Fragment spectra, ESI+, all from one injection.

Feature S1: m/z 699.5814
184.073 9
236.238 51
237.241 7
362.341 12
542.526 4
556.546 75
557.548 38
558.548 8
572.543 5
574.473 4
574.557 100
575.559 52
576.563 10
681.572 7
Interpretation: A weak lead: PE-Cer 38:1;O2, C40H81N2O6P, [M+H-H2O]+. Estimated probability 0.51. tR 8.9 min.
Peaks:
  236.238 = C16H30N+
  362.341 = C24H44NO+
  556.546 = C38H70NO+ loss of C2H10NO4P
  572.543 = C38H70NO2+ loss of C2H10NO3P
  574.557 = C38H72NO2+ loss of C2H8NO3P
  681.572 = C40H78N2O4P+ loss of H2O

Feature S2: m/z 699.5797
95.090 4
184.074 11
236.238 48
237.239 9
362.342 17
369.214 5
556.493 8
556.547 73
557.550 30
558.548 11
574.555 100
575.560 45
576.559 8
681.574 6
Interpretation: Best ion formula, uncertain: C40H80N2O5P+. Estimated probability 0.51. tR 8.2 min.
Peaks:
  236.238 = C16H30N+
  362.342 = C24H44NO+
  556.547 = C38H70NO+ loss of C2H10NO4P
  681.574 = C40H78N2O4P+ loss of H2O

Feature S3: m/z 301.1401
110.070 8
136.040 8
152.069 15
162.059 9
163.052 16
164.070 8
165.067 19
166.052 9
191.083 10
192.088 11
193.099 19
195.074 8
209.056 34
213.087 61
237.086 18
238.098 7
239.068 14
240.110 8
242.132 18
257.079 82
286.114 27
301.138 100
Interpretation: Ranked ion formulas (unconfirmed): C13H21N2O6+ (58% of fragment height). tR 0.4 min.

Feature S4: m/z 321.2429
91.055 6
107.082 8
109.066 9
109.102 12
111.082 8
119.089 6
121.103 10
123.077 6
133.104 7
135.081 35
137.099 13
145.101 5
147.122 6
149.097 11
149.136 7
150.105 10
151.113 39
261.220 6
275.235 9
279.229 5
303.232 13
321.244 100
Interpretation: C20H33O3+; most likely C20H32O3 as [M+H]+. No structure assigned. A better scan would help confirm this. Estimated probability 0.79. tR 7.2 min.
Peaks:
  91.055 = C7H7+
  109.066 = C7H9O+
  109.102 = C8H13+
  135.081 = C9H11O+ loss of C11H22O2
  145.101 = C11H13+ loss of C9H20O3
  149.097 = C10H13O+ loss of C10H20O2
  150.105 = C10H14O+•
  151.113 = C10H15O+ loss of C10H18O2
  303.232 = C20H31O2+ loss of H2O
  321.244 = precursor

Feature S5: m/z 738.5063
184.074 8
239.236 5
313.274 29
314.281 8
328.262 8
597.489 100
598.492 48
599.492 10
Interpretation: Composition C41H73NO8P+; not identified further. tR 10.5 min.

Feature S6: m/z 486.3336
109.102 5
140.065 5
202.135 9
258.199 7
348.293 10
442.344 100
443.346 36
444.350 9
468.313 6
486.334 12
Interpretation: Best ion formula, uncertain: C28H44N3O4+. Estimated probability 0.61. tR 6.2 min.
Peaks:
  109.102 = C8H13+
  202.135 = C12H16N3+
  442.344 = C27H44N3O2+ loss of CO2
  486.334 = precursor

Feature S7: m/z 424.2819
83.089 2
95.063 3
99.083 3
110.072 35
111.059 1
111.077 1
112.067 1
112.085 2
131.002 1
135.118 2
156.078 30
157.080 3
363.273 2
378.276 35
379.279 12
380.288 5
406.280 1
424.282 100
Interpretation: Ranked ion formulas (unconfirmed): C22H38N3O5+ (49% of fragment height). Top candidate: [M+H]+ of C22H37N3O5. Under C22H38N3O5+: fragments: 378.276 C21H36N3O3+, 156.078 C6H10N3O2+, 135.118 C10H15+, 110.072 C5H8N3+. Precursor loses CH2O2 to 378.276. tR 4.4 min.

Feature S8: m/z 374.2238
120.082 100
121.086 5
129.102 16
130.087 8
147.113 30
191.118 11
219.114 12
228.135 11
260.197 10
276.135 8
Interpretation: By mass alone: 147.113 C6H15N2O2+, 120.082 C8H10N+. tR 4.2 min.

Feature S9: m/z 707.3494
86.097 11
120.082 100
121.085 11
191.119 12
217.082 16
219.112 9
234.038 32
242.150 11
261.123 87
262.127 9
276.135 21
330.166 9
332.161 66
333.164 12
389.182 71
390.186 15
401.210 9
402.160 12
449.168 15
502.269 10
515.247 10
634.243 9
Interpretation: By mass alone: 120.082 C8H10N+, 86.097 C5H12N+. tR 4.9 min.

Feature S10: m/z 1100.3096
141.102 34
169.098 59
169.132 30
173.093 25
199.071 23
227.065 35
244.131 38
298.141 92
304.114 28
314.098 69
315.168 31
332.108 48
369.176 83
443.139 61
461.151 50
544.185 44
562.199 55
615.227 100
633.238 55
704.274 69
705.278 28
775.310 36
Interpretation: By mass alone: 173.093 C7H13N2O3+. tR 4.5 min.

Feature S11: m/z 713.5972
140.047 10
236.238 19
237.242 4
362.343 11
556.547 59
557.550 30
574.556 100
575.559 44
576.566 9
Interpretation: Ranked ion formulas (unconfirmed): C41H82N2O5P+ (85% of fragment height). tR 9.4 min.

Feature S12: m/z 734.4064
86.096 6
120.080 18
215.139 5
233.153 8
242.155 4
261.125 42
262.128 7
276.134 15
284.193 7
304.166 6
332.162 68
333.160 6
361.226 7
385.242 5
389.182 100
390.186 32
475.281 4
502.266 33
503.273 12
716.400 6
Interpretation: By mass alone: 120.080 C8H10N+, 86.096 C5H12N+. tR 4.9 min.

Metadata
Source given for the study: food metagenome
MS platform: maXis
Material: food
Extract: ethanol-water
Method: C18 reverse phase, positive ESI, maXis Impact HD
Dataset: GFOP - Food - Plate1-26;28
